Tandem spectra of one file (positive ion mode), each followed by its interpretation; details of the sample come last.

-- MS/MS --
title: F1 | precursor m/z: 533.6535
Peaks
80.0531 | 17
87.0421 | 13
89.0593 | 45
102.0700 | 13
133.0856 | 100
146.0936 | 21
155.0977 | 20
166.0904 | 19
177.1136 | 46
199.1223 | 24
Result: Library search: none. Formula: undetermined. By mass alone: 89.0593 C4H9O2+. Often a marker: 89.0593 (polyethylene glycol unit); isomers are possible. Retention time: 229 s.

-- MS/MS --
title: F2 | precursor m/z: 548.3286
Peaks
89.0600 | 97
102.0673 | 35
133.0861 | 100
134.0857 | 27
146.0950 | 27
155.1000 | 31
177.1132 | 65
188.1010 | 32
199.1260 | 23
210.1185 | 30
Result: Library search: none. Formula: undetermined. By mass alone: 133.0861 C6H13O3+, 89.0600 C4H9O2+. Often a marker: 133.0861 (polyethylene glycol unit), 89.0600 (polyethylene glycol unit); isomers are possible. Retention time: 230 s.

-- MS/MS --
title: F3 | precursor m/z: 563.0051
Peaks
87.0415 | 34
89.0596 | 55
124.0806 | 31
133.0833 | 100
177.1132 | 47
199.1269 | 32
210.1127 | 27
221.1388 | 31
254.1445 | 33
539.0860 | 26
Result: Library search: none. Formula: undetermined. By mass alone: 89.0596 C4H9O2+. Often a marker: 89.0596 (polyethylene glycol unit); isomers are possible. Retention time: 231 s.

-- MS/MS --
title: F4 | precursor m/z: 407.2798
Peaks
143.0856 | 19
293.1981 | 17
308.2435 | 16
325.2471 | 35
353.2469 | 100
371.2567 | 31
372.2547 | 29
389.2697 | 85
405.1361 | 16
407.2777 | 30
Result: C24H39O5+; most likely C24H38O5 as [M+H]+. No structure assigned. Retention time: 233 s.
Annotated peaks: 143.0856 C11H11+; 353.2469 C24H33O2+ (loss of 3 H2O); 371.2567 C24H35O3+ (loss of 2 H2O); 389.2697 C24H37O4+ (loss of H2O); 407.2777 precursor
Candidates for C24H38O5 [M+H]+, with the chance of each: 0.10 3-alpha-7-beta-12-keto, CC(CCC(=O)O)C1CCC2C3C(O)CC4CC(O)CCC4(C)C3CC(=O)C12C; 0.08 7-Ketodeoxycholic acid, CC(CCC(=O)O)C1CCC2C3C(=O)CC4CC(O)CCC4(C)C3CC(O)C12C; 0.06 CC1CC(=O)C(C)(CCC(=O)O)C2CCC3(C)C(C(C)CCC(=O)O)CCC3C12; 0.76 none of these

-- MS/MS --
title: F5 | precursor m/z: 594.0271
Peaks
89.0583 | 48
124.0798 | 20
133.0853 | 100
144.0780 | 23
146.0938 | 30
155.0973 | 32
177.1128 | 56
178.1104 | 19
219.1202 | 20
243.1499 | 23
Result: Tentative composition C25H20BrF3N3O4S+. Another ion of the same compound would help confirm this. Retention time: 234 s.
Annotated peaks: 155.0973 C8H12FN2+

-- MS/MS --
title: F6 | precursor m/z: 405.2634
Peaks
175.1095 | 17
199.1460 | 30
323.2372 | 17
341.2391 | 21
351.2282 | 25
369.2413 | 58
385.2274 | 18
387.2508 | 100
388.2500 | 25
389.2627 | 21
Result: C24H37O5+; most likely C24H36O5 as [M+H]+. No structure assigned. Retention time: 236 s.

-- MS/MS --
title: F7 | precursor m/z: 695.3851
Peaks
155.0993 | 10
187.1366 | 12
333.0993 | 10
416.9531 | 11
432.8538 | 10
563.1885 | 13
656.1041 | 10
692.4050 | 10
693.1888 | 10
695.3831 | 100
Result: Tentative composition C31H60NaO15+. Another ion of the same compound would help confirm this. Retention time: 236 s.

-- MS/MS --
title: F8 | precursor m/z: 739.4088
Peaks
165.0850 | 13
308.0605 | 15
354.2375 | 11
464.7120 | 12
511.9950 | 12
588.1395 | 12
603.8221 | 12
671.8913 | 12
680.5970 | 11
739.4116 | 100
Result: Composition C33H64NaO16+; not identified further. Another ion of the same compound would help confirm this. Retention time: 238 s.

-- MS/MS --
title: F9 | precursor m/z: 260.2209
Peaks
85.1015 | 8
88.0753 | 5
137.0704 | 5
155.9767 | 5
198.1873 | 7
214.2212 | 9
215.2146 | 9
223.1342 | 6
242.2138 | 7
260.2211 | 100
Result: Tentative composition C14H30NO3+. This scan alone may not settle the call. Retention time: 244 s.

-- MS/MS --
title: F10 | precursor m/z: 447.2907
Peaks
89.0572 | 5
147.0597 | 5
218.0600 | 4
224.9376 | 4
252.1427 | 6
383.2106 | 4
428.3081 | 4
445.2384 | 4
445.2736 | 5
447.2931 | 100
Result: Tentative composition C21H44NaO8+. Another ion of the same compound would help confirm this. Retention time: 244 s.

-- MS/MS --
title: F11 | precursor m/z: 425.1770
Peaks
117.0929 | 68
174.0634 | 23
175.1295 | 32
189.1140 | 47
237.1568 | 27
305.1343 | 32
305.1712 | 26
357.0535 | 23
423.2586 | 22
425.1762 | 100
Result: Tentative composition C19H30NaO9+. This scan alone may not settle the call. Much of the strong signal is not assigned to this ion. Retention time: 245 s.

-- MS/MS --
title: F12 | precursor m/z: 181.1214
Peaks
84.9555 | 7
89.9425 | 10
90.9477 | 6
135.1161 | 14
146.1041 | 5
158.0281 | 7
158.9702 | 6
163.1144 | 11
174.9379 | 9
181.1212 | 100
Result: Tentatively Dihydroactinidiolide, CC1(C)CCCC2(C)OC(=O)C=C12 (C11H16O2, [M+H]+). Retention time: 246 s.

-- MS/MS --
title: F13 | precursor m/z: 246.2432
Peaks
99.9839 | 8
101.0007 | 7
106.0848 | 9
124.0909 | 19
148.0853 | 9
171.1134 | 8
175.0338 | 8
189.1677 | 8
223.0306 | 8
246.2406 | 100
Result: Tentative composition C14H32NO2+. Retention time: 247 s.

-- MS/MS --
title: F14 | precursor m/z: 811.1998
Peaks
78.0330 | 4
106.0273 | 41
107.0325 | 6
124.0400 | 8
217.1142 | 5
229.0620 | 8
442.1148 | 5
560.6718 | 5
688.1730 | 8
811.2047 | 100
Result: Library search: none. Formula: undetermined. By mass alone: 124.0400 C6H6NO2+, 78.0330 C5H4N+. Retention time: 248 s.

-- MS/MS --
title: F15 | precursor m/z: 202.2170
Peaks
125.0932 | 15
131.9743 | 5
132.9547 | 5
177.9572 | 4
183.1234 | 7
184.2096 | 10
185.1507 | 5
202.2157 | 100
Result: Composition C12H28NO+; not identified further. This scan alone may not settle the call. Retention time: 249 s.

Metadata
Source: Homo sapiens
Instrument: maXis impact HD
Sample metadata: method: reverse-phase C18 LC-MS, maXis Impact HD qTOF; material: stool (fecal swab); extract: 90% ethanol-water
Dataset: American Gut Phase 1 - Metabolomics
Tags: human, stool, fecal, metabolome
